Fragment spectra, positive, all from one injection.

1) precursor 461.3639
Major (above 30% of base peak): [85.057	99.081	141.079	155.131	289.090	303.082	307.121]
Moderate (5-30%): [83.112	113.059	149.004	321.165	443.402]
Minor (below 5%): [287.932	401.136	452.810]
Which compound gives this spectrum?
Ion formula C29H49O4+; adduct and structure open. A better scan would help confirm this. Some main peaks are unassigned, so the spectrum may be mixed. tR 1066 s.

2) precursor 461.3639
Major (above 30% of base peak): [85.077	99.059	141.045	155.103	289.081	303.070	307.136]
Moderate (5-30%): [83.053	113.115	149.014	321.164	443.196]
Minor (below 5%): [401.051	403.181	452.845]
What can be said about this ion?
Ion formula C29H49O4+; adduct and structure open. A better scan would help confirm this. Some main peaks are unassigned, so the spectrum may be mixed. tR 1058 s.

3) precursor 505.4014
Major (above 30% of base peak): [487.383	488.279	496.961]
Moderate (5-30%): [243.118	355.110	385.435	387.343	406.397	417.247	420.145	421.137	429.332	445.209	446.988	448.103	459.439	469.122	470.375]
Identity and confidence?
Best ion formula, uncertain: C30H53N2O4+. A better scan would help confirm this. Some main peaks are unassigned, so the spectrum may be mixed. tR 1077 s.

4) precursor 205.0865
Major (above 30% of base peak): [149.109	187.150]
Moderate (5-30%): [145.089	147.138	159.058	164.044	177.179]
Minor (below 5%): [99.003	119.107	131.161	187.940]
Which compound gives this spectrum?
Ion formula C12H13O3+; adduct and structure open. A better scan would help confirm this. Some main peaks are unassigned, so the spectrum may be mixed. tR 1059 s.

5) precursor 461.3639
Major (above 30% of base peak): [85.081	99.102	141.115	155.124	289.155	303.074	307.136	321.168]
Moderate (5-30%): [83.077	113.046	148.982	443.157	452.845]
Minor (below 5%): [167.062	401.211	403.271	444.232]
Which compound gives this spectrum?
Ion formula C29H49O4+; adduct and structure open. A better scan would help confirm this. Some main peaks are unassigned, so the spectrum may be mixed. tR 1080 s.

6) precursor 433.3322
Major (above 30% of base peak): [98.984	149.024 [C8H5O3+]]
Moderate (5-30%): [210.951]
Minor (below 5%): [90.908	125.003	165.203	197.080 [C10H13O4+]	227.148	231.260	317.745]
What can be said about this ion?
Best ion formula, uncertain: C27H45O4+. tR 1083 s.
Possible structures for C27H44O4 [M+H]+ (probability): 2-O-decyl 1-O-nonyl benzene-1,2-dicarboxylate, CCCCCCCCCCOC(=O)c1ccccc1C(=O)OCCCCCCCCC 16% | none of these 84%

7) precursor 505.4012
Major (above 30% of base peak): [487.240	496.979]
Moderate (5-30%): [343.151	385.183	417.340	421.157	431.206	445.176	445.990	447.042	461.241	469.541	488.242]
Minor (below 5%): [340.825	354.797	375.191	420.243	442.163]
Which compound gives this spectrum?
Best ion formula, uncertain: C30H53N2O4+. A better scan would help confirm this. Some main peaks are unassigned, so the spectrum may be mixed. tR 1055 s.

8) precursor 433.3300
Major (above 30% of base peak): [98.984	149.024 [C8H5O3+]]
Moderate (5-30%): [133.086	208.952	210.951]
Minor (below 5%): [117.860	305.340	341.038	360.008]
Identity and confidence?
Best ion formula, uncertain: C27H45O4+. A better scan would help confirm this. tR 1060 s.

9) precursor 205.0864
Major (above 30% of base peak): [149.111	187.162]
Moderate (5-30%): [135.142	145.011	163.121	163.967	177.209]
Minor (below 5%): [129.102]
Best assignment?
Best ion formula, uncertain: C12H13O3+. A better scan would help confirm this. Some main peaks are unassigned, so the spectrum may be mixed. tR 1067 s.

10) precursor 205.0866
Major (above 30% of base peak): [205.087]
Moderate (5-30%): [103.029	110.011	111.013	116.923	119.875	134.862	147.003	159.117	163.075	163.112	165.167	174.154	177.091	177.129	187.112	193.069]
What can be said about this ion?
Best ion formula, uncertain: C12H13O3+. A better scan would help confirm this. tR 1080 s.

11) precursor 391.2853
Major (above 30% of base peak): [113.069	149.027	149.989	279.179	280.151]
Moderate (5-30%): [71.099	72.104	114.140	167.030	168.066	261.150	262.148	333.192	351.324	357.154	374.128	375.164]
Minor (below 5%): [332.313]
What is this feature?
Best ion formula, uncertain: C24H39O4+. Some main peaks are unassigned, so the spectrum may be mixed. tR 1086 s.

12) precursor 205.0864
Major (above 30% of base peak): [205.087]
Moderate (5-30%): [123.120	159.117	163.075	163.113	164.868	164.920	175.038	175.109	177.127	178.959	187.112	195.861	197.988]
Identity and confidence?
Best ion formula, uncertain: C12H13O3+. A better scan would help confirm this. tR 1066 s.

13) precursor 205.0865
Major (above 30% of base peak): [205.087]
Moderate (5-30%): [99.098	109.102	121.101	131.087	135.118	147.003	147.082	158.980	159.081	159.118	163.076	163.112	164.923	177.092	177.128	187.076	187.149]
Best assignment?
Best ion formula, uncertain: C12H13O3+. A better scan would help confirm this. tR 1058 s.

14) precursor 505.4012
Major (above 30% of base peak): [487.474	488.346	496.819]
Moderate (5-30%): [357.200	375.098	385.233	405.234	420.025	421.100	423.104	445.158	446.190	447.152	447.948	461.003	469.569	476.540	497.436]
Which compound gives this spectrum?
Best ion formula, uncertain: C30H53N2O4+. A better scan would help confirm this. Some main peaks are unassigned, so the spectrum may be mixed. tR 1064 s.

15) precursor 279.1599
Major (above 30% of base peak): [149.024 [C8H5O3+]]
Moderate (5-30%): [279.158 [C16H23O4+ (precursor)]]
What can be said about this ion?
Ion C16H23O4+, likely [M+H]+ of C16H22O4; structure open. Class: Benzene and substituted derivatives. tR 1054 s.
Possible structures for C16H22O4 [M+H]+ (probability): Dibutyl phthalate, CCCCOC(=O)c1ccccc1C(=O)OCCCC 26% | Octyl hydrogen phthalate, CCCCCCCCOC(=O)c1ccccc1C(=O)O 5% | Diisobutyl phthalate, CC(C)COC(=O)c1ccccc1C(=O)OCC(C)C 5% | none of these 64%

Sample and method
Acquired on: LTQ Velos ETD
Sample metadata: method: lipidomics LC-MS/MS positive mode; run type: blank
Project: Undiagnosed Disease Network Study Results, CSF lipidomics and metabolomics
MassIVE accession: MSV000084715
